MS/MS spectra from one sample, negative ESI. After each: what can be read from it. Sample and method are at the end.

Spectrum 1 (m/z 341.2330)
59.0137 33 C2H3O2-
69.0345 22 C4H5O-
71.0138 18 C3H3O2-
89.0243 18 C3H5O3-
97.0658 104 C6H9O-
125.0970 16 C8H13O-
171.1025 67 C9H15O3-
193.1232 157 C12H17O2-
195.0509 17
211.1336 49 C12H19O3-
221.1181 17
225.1494 208 C13H21O3-
243.1599 88 C13H23O4- (loss of C6H10O)
341.2328 999 C19H33O5- precursor
What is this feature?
A weak lead: FA 18:2;O3 methyl ester, C19H34O5, [M-H]-. Energy setting: 27.5.

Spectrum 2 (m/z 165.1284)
57.0345 248 C3H5O-
59.0137 18
71.0138 16
71.0501 28 C4H7O- (loss of C7H10)
81.0346 17 C5H5O- (loss of C6H12)
83.0502 50 C5H7O- (loss of C6H10)
89.0244 19
93.0346 21 C6H5O- (loss of C5H12)
97.0659 31 C6H9O- (loss of C5H8)
109.0658 31 C7H9O- (loss of C4H8)
111.0816 422 C7H11O- (loss of C4H6)
121.0295 216
137.0243 46
165.1284 999 C11H17O- precursor
Annotation?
C11H17O-; most likely C11H18O as [M-H]-. No structure assigned. Energy setting: 27.5.

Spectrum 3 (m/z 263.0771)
59.0138 999 C2H3O2-
Best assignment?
C10H15O8-; most likely C10H16O8 as [M-H]-. No structure assigned. Energy setting: 27.5.

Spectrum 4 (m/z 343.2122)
80.0268 30
81.0346 31
83.0503 107 C5H7O-
84.0215 47
127.0764 22
163.1128 71 C11H15O-
165.1278 57 C11H17O-
185.1184 30
191.1077 24
197.1181 25
209.1181 999 C12H17O3-
210.1212 67
Identity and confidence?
Tentatively delta14-10-PhytoF, CCC(O)C=CC1OC(C(O)CCCCCCCC(=O)O)CC1O or a related isomer (C18H32O6, [M-H]-). Energy setting: 27.5.
Structure candidates for C18H32O6 [M-H]-, most likely first: 36% delta14-10-PhytoF, CCC(O)C=CC1OC(C(O)CCCCCCCC(=O)O)CC1O | 6% FA 18:2+4O, CCC(O)C1CC(O)C(C=CC(O)CCCCCCCC(=O)O)O1 | 5% delta10-13-PhytoF, CCC1OC(C(O)C=CC(O)CCCCCCCC(=O)O)CC1O | 4% delta14-9-PhytoF, CCC(O)C=CC(O)C1CC(O)C(CCCCCCCC(=O)O)O1 | 49% not listed

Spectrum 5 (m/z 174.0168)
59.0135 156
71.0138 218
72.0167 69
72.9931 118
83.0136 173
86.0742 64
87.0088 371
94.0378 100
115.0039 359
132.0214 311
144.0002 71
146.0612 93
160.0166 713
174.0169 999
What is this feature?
Fragments with one fitting formula: 115.0039 C4H3O4-, 83.0136 C4H3O2-, 72.9931 C2HO3-, 71.0138 C3H3O2-, 59.0135 C2H3O2-. Energy setting: 27.5.

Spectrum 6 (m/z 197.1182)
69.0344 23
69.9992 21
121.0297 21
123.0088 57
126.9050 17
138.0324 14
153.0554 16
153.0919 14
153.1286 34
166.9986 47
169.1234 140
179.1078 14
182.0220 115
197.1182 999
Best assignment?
Ion formula probably C11H17O3-. Energy setting: 27.5.

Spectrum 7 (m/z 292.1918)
59.0138 42 C2H3O2-
156.1393 999 C9H18NO-
157.1431 33
200.1291 53 C10H18NO3- (loss of C7H8)
220.1474 30
221.1543 50 C14H21O2- (loss of C3H5NO)
236.1055 42
Identity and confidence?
Likely Nonivamide, CCCCCCCCC(=O)NCc1ccc(O)c(OC)c1 (C17H27NO3, [M-H]-). Likely class: Phenols. Energy setting: 27.5.
Structure candidates for C17H27NO3 [M-H]-, most likely first: 74% Nonivamide, CCCCCCCCC(=O)NCc1ccc(O)c(OC)c1 | 16% Nordihydrocapsaicin, COc1cc(CNC(=O)CCCCCC(C)C)ccc1O | 10% not listed

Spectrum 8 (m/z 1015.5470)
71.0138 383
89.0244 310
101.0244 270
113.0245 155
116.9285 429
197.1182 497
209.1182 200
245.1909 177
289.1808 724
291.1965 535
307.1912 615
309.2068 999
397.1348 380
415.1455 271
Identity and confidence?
Fragments with one fitting formula: 113.0245 C5H5O3-, 101.0244 C4H5O3-, 89.0244 C3H5O3-, 71.0138 C3H3O2-. Often a marker: 113.0245 (hexuronic acid or hexose fragment), 89.0244 (lactate); isomers are possible. Energy setting: 27.5.

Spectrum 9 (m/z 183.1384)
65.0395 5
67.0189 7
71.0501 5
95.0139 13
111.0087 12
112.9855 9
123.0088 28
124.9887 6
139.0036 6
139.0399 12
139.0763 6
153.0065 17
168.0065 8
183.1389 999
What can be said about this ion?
Fragments with one fitting formula: 71.0501 C4H7O-, 67.0189 C4H3O-, 65.0395 C5H5-. Energy setting: 27.5.

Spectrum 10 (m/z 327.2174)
59.0135 22
97.0657 31
155.1439 38
171.1027 63 C9H15O3-
183.1390 50 C11H19O2-
197.1181 30
199.1339 68 C11H19O3-
211.1340 94 C12H19O3-
227.1290 57 C12H19O4-
229.1443 999 C12H21O4- (loss of C6H10O)
230.1473 49
291.1963 47 C18H27O3- (loss of 2 H2O)
309.2061 102
327.2177 258 C18H31O5- precursor
What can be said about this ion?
C18H31O5-; most likely C18H32O5 as [M-H]-. No structure assigned. Energy setting: 27.5.

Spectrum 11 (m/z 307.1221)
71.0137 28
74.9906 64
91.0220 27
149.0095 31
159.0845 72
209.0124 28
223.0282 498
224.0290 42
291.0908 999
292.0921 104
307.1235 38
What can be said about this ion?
Formula candidates: C13H23O6S-, score 0.66; C16H20ClN2O2-, score 0.34. If right, neutral C13H24O6S, [M-H]-. Assuming C13H23O6S-: main product ions: 291.0908 C12H19O6S-, 223.0282 C7H11O6S-, 159.0845 C8H15OS-, 74.9906 C2H3OS-. Energy setting: 27.5.

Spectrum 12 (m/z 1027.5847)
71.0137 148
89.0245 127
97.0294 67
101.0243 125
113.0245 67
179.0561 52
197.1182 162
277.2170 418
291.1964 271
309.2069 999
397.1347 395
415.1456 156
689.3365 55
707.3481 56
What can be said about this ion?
Fragments with one fitting formula: 113.0245 C5H5O3-, 101.0243 C4H5O3-, 97.0294 C5H5O2-, 89.0245 C3H5O3-, 71.0137 C3H3O2-. Energy setting: 27.5.

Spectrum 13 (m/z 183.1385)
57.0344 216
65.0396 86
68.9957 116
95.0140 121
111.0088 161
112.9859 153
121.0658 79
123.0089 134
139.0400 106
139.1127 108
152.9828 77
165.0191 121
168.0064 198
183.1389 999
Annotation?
Fragments with one fitting formula: 139.1127 C9H15O-, 65.0396 C5H5-, 57.0344 C3H5O-. Energy setting: 27.5.

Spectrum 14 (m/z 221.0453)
55.0187 111 C3H3O-
59.0138 64 C2H3O2- acetate or sugar cross-ring ion
131.0503 91 C9H7O- (loss of C2H2O4)
133.0659 999 C9H9O- (loss of C2O4)
134.0690 24
159.0451 119 C10H7O2- (loss of CH2O3)
177.0555 44 C10H9O3- (loss of CO2)
203.0346 37
221.0453 96 C11H9O5- precursor
Annotation?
Likely 2-Succinylbenzoate, O=C(O)CCC(=O)c1ccccc1C(=O)O (C11H10O5, [M-H]-). Energy setting: 27.5.
Structure candidates for C11H10O5 [M-H]-, most likely first: 74% 2-Succinylbenzoate, O=C(O)CCC(=O)c1ccccc1C(=O)O | 26% not listed

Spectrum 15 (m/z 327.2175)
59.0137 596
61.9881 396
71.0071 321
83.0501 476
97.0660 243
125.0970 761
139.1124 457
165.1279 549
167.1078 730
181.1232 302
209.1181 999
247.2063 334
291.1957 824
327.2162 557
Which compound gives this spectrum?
Neutral losses: 2 H2O to 291.1957. Fragments with one fitting formula: 125.0970 C8H13O-, 97.0660 C6H9O-, 83.0501 C5H7O-, 59.0137 C2H3O2-. Energy setting: 27.5.

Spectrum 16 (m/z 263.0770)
59.0137 999 C2H3O2-
114.0197 46
Annotation?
Ion formula probably C10H15O8-. Energy setting: 27.5.

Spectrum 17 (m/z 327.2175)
59.0137 37 C2H3O2-
111.0815 56 C7H11O-
169.1235 42 C10H17O2-
171.1029 31 C9H15O3-
185.1181 30 C10H17O3-
197.1182 348 C11H17O3-
198.1213 26
199.1336 59 C11H19O3-
211.1340 62 C12H19O3-
239.1655 26 C14H23O3- (loss of C4H8O2)
268.0377 55
283.0605 36
291.1961 31 C18H27O3- (loss of 2 H2O)
327.2174 999 C18H31O5- precursor
Best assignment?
C18H31O5-; most likely C18H32O5 as [M-H]-. No structure assigned. Energy setting: 27.5.

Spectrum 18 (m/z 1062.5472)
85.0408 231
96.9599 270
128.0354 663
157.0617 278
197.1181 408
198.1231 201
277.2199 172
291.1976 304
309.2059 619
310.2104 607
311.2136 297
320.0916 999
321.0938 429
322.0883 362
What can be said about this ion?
Fragments with one fitting formula: 157.0617 C6H9N2O3-, 128.0354 C5H6NO3-, 85.0408 C3H5N2O-. Energy setting: 27.5.

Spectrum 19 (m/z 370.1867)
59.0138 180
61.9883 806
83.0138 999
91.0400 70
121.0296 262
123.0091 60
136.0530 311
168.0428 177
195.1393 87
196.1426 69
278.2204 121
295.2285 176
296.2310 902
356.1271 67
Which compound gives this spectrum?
Fragments with one fitting formula: 91.0400 C3H7O3-, 83.0138 C4H3O2-, 59.0138 C2H3O2-. Energy setting: 27.5.

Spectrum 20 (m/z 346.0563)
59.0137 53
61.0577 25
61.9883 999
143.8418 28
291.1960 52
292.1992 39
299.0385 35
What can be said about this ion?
Formula candidates: C16H12NO8-, score 0.44. Fragments with one fitting formula: 59.0137 C2H3O2-. Energy setting: 27.5.

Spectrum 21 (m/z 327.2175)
58.0058 16
59.0138 42 C2H3O2-
111.0816 76 C7H11O-
169.1235 50 C10H17O2-
171.1028 25 C9H15O3-
197.1182 394 C11H17O3-
198.1218 24
199.1342 65 C11H19O3-
211.1337 64 C12H19O3-
268.0376 61
283.0614 48
291.1958 30
309.2053 28
327.2174 999 C18H31O5- precursor
What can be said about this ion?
C18H31O5-; most likely C18H32O5 as [M-H]-. No structure assigned. Likely class: Fatty Acyls. Energy setting: 27.5.

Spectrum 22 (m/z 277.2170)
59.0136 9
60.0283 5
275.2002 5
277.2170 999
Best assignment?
C18H29O2-; most likely C18H30O2 as [M-H]-. No structure assigned. Energy setting: 27.5.

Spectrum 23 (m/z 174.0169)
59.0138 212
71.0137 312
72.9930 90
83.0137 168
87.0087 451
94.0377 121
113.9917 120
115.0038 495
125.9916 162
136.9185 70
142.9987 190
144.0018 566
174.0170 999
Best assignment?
Fragments with one fitting formula: 142.9987 C5H3O5-, 115.0038 C4H3O4-, 83.0137 C4H3O2-, 72.9930 C2HO3-, 71.0137 C3H3O2-, 59.0138 C2H3O2-. Energy setting: 27.5.

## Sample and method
Source given for the study: Robinia pseudoacacia
Acquired on: Q Exactive
Dataset: Reference metabolome of Robinia pseudoacacia, several tissues, redundant spectra removed
